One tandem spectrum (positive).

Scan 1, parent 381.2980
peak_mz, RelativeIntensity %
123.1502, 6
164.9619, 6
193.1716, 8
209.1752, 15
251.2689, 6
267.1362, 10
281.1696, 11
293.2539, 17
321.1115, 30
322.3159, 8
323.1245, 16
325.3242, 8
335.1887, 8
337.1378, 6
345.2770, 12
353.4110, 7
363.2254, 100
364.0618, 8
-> Ion formula probably C21H42NaO4+. Another ion of the same compound would help confirm this. Eluted at 11.8 min.

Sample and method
Organism: Homo sapiens
Acquired on: LTQ Velos ETD
Material: cerebrospinal fluid
Method: lipidomics LC-MS/MS positive mode
Clinical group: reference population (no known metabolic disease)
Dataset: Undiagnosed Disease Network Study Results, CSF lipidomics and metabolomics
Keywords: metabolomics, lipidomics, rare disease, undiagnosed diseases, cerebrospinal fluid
